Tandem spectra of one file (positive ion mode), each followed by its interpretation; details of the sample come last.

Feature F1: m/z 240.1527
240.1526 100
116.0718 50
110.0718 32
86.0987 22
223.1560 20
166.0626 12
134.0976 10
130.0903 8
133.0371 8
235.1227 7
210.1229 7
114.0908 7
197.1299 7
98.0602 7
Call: Small ions: 134.0976 C9H12N+. Formula: undetermined. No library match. RT = 130 s

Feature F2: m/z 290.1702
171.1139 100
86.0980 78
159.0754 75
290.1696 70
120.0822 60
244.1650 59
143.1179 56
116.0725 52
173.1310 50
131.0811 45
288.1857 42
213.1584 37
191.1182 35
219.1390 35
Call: Neutral losses: CH2O2 to 244.1650. Small ions: 131.0811 C5H11N2O2+. Formula: undetermined. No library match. RT = 117 s

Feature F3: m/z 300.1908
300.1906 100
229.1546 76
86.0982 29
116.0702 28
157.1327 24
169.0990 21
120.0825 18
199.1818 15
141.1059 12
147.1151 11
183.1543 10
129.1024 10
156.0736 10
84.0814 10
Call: Small ions: 116.0702 C5H10NO2+, 84.0814 C5H10N+. Formula: undetermined. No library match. RT = 128 s

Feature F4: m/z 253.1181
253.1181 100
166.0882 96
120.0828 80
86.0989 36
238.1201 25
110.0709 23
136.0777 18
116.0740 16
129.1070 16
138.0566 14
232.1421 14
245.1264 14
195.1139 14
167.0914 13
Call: Composition C12H17N2O4+; not identified further. This scan alone may not settle the call. Much of the strong signal is not assigned to this ion. RT = 111 s

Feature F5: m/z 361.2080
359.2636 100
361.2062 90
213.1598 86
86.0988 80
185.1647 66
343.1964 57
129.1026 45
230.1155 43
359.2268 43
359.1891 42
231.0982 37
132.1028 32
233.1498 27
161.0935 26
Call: Small ions: 132.1028 C6H14NO2+. Formula: undetermined. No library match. RT = 118 s

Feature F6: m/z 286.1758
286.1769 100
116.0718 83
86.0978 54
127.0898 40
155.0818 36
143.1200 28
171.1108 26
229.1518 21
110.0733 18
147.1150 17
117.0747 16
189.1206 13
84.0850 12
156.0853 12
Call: Likely formula C13H23N3O4 ([M+H]+, ion C13H24N3O4+). RT = 128 s

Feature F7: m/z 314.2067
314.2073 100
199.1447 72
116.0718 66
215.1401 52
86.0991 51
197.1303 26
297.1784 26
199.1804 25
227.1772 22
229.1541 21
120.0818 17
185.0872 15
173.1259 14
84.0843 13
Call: Best ion formula, uncertain: C15H28N3O4+. This scan alone may not settle the call. RT = 130 s.
Peak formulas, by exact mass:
314.2073 C15H28N3O4+ (precursor)
227.1772 C12H23N2O2+
215.1401 C10H19N2O3+
199.1804 C11H23N2O+
199.1447 C10H19N2O2+
120.0818 C8H10N+
116.0718 C5H10NO2+

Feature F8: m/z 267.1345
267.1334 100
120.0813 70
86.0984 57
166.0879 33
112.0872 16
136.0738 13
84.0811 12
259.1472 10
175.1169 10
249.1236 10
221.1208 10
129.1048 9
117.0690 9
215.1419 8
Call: Tentatively H-Thr-Phe-OH, CC(O)C(N)C(=O)NC(Cc1ccccc1)C(=O)O or a related isomer (C13H18N2O4, [M+H]+). RT = 120 s

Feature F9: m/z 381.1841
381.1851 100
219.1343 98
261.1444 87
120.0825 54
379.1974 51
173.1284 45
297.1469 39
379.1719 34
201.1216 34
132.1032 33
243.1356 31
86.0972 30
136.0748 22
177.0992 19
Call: Neutral losses: C6H12O6 to 201.1216. Small ions: 132.1032 C6H14NO2+, 86.0972 C5H12N+. Commonly read as 86.0972 (leucine or isoleucine immonium), though other structures fit. Formula: undetermined. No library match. RT = 124 s

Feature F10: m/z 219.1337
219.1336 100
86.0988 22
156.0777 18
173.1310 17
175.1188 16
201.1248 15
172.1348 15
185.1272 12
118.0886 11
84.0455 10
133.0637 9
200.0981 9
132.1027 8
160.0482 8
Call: Best ion formula, uncertain: C9H19N2O4+. RT = 114 s

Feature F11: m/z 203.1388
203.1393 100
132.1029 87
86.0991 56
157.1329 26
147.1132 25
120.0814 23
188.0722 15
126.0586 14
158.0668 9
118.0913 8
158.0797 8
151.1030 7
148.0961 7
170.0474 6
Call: Tentatively Ala-Leu, CC(C)CC(NC(=O)C(C)N)C(=O)O or a related isomer (C9H18N2O3, [M+H]+). RT = 125 s.
Peak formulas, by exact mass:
203.1393 C9H19N2O3+ (precursor)
147.1132 C6H15N2O2+
132.1029 C6H14NO2+
120.0814 C8H10N+
Ranked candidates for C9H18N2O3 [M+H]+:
0.57 Ala-Leu, CC(C)CC(NC(=O)C(C)N)C(=O)O
0.17 Ala-Ile, CCC(C)C(NC(=O)C(C)N)C(=O)O
0.26 not listed

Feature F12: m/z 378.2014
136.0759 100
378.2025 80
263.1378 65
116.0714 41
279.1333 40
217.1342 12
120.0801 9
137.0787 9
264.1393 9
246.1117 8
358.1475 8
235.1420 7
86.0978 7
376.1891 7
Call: Tentatively Val-Tyr-Pro, CC(C)C(N)C(=O)NC(Cc1ccc(O)cc1)C(=O)N1CCCC1C(=O)O or a related isomer (C19H27N3O5, [M+H]+). RT = 129 s.
Peak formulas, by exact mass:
378.2025 C19H28N3O5+ (precursor)
279.1333 C14H19N2O4+
217.1342 C13H17N2O+
136.0759 C8H10NO+
116.0714 C5H10NO2+
Ranked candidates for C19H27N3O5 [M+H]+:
0.13 Val-Tyr-Pro, CC(C)C(N)C(=O)NC(Cc1ccc(O)cc1)C(=O)N1CCCC1C(=O)O
0.04 Tyr-Val-Pro, CC(C)C(NC(=O)C(N)Cc1ccc(O)cc1)C(=O)N1CCCC1C(=O)O
0.83 not listed

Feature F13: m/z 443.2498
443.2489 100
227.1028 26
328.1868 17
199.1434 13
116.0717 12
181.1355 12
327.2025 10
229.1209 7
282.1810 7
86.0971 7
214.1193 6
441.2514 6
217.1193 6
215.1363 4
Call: Likely formula C20H34N4O7 ([M+H]+, ion C20H35N4O7+). RT = 129 s.
Peak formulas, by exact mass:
443.2489 C20H35N4O7+ (precursor)
328.1868 C15H26N3O5+
327.2025 C15H27N4O4+
282.1810 C14H24N3O3+
229.1209 C13H15N3O+•
227.1028 C10H15N2O4+
217.1193 C9H17N2O4+
214.1193 C9H16N3O3+
116.0717 C5H10NO2+
86.0971 C5H12N+

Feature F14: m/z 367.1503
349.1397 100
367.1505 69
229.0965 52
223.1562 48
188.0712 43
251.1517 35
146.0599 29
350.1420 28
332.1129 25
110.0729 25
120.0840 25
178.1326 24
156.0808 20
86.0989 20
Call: Best ion formula, uncertain: C17H23N2O7+. RT = 118 s.
Peak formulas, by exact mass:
367.1505 C17H23N2O7+ (precursor)
349.1397 C17H21N2O6+
332.1129 C17H18NO6+
251.1517 C14H21NO3+•
223.1562 C13H21NO2+•
188.0712 C11H10NO2+
156.0808 C11H10N+
146.0599 C9H8NO+

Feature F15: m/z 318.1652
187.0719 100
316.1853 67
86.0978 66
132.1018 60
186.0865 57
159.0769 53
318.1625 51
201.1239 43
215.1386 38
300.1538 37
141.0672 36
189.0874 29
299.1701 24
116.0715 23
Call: Small ions: 159.0769 C6H11N2O3+, 116.0715 C5H10NO2+. Formula: undetermined. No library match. RT = 111 s

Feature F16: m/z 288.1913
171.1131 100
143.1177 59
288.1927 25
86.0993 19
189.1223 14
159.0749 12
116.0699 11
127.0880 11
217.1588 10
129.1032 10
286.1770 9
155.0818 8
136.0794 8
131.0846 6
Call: Likely formula C13H25N3O4 ([M+H]+, ion C13H26N3O4+). This scan alone may not settle the call. RT = 121 s.
Peak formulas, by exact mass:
288.1927 C13H26N3O4+ (precursor)
171.1131 C8H15N2O2+
155.0818 C7H11N2O2+
143.1177 C7H15N2O+
129.1032 C6H13N2O+
Ranked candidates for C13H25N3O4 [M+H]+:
0.15 Gly-Ile-Val, CCC(C)C(NC(=O)CN)C(=O)NC(C(=O)O)C(C)C
0.06 Gly-Leu-Val, CC(C)CC(NC(=O)CN)C(=O)NC(C(=O)O)C(C)C
0.04 Leu-Gly-Val, CC(C)CC(N)C(=O)NCC(=O)NC(C(=O)O)C(C)C
0.75 not listed

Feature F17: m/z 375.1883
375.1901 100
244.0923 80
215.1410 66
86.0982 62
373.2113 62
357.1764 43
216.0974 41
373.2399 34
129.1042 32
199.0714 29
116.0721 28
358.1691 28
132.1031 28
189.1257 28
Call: Best ion formula, uncertain: C15H27N4O7+. This scan alone may not settle the call. RT = 117 s

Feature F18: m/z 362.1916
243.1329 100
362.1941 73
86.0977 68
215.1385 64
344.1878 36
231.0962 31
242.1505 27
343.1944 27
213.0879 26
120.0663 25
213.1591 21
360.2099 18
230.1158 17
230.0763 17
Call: Best ion formula, uncertain: C15H28N3O7+. This scan alone may not settle the call. RT = 112 s

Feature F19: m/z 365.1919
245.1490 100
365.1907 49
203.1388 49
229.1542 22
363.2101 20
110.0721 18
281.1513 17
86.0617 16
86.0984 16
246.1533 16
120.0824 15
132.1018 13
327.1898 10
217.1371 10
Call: Neutral losses: C6H10O5 to 203.1388. Formula: undetermined. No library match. RT = 126 s

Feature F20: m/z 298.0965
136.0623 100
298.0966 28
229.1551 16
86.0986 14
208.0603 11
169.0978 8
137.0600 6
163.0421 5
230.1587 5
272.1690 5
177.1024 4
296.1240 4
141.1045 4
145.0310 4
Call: Likely 5'-methylthioadenosine, CSCC1OC(n2cnc3c(N)ncnc32)C(O)C1O (C11H15N5O3S, [M+H]+). RT = 123 s.
Peak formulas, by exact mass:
298.0966 C11H16N5O3S+ (precursor)
208.0603 C8H8N4O3+•
177.1024 C10H13N2O+
169.0978 C8H13N2O2+
163.0421 C6H11O3S+ (piece *C1OC(CSC)C(O)C1O)
137.0600 C8H9O2+
136.0623 C5H6N5+ protonated adenine
Ranked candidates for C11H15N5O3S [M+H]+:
0.77 5'-methylthioadenosine, CSCC1OC(n2cnc3c(N)ncnc32)C(O)C1O
0.05 CSC1C(O)C(CO)OC1n1cnc2c(N)ncnc21
0.18 not listed

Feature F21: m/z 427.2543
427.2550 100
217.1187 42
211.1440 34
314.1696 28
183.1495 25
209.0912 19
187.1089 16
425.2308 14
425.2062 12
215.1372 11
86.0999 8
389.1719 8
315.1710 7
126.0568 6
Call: Best ion formula, uncertain: C20H35N4O6+. RT = 127 s.
Peak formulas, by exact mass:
427.2550 C20H35N4O6+ (precursor)
217.1187 C9H17N2O4+
211.1440 C11H19N2O2+
187.1089 C8H15N2O3+
183.1495 C10H19N2O+

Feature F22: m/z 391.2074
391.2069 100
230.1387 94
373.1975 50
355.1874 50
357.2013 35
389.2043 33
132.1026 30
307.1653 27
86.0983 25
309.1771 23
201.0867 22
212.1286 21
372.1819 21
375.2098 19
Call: Neutral losses: H2O to 373.1975, 2 H2O to 355.1874. Formula candidates: C17H31N2O8+ 0.69. The first would be C17H30N2O8 as [M+H]+. If C17H31N2O8+: assigned ions: 373.1975 C17H29N2O7+, 355.1874 C17H27N2O6+, 307.1653 C16H23N2O4+, 230.1387 C11H20NO4+, 212.1286 C11H18NO3+, 201.0867 C8H13N2O4+, 132.1026 C6H14NO2+. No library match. RT = 123 s

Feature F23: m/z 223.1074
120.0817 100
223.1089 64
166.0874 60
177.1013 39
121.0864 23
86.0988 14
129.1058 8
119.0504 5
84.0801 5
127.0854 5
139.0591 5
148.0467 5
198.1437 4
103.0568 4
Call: [M+H]+ of C11H14N2O3; probably Glycyl-phenylalanine, NCC(=O)NC(Cc1ccccc1)C(=O)O or a near isomer. This scan alone may not settle the call. RT = 111 s.
Peak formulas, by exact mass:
223.1089 C11H15N2O3+ (precursor)
166.0874 C9H12NO2+
120.0817 C8H10N+
119.0504 C8H7O+
84.0801 C5H10N+
Ranked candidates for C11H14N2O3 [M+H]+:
0.90 Glycyl-phenylalanine, NCC(=O)NC(Cc1ccccc1)C(=O)O
0.10 not listed

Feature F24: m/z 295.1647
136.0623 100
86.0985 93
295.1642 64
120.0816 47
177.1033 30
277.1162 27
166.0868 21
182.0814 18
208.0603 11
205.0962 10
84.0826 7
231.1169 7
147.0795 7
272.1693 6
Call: Small ions: 120.0816 C8H10N+. Commonly read as 120.0816 (phenylalanine immonium), though other structures fit. Formula: undetermined. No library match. RT = 122 s

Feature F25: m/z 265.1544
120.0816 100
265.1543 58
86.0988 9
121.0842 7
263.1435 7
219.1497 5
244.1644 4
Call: Likely formula C14H20N2O3 ([M+H]+, ion C14H21N2O3+). This scan alone may not settle the call. RT = 128 s.
Peak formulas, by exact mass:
265.1543 C14H21N2O3+ (precursor)
219.1497 C13H19N2O+
120.0816 C8H10N+
Ranked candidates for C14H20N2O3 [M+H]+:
0.17 2-(4-aminopentanoylamino)-3-phenylpropanoic acid, CC(N)CCC(=O)NC(Cc1ccccc1)C(=O)O
0.12 2-(5-aminopentanoylamino)-3-phenylpropanoic acid, NCCCCC(=O)NC(Cc1ccccc1)C(=O)O
0.71 not listed

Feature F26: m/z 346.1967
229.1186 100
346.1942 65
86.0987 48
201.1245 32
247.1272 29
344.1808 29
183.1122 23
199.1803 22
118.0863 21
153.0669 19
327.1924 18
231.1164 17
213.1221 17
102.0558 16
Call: Small ions: 118.0863 C5H12NO2+, 102.0558 C4H8NO2+. Formula: undetermined. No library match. RT = 129 s

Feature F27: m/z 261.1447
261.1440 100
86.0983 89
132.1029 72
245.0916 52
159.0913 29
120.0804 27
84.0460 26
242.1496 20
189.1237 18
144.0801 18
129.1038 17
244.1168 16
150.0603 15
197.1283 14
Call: Composition C11H21N2O5+; not identified further. This scan alone may not settle the call. RT = 121 s

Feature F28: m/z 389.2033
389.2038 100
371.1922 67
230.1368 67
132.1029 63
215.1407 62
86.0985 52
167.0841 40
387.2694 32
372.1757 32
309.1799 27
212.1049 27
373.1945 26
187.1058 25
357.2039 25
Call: Best ion formula, uncertain: C16H29N4O7+. This scan alone may not settle the call. RT = 118 s

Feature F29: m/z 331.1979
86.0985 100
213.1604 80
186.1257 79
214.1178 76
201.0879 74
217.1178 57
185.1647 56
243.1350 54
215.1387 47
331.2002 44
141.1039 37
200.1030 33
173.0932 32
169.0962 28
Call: Likely formula C14H26N4O5 ([M+H]+, ion C14H27N4O5+). RT = 117 s.
Peak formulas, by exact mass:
331.2002 C14H27N4O5+ (precursor)
243.1350 C11H19N2O4+
215.1387 C10H19N2O3+
213.1604 C11H21N2O2+
201.0879 C8H13N2O4+
200.1030 C8H14N3O3+
185.1647 C10H21N2O+
173.0932 C7H13N2O3+

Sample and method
Species: Mus musculus
Acquired on: maXis
Preparation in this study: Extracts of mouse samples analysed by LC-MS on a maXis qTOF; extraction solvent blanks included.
Run details: model: STAM; genotype: wild type
Data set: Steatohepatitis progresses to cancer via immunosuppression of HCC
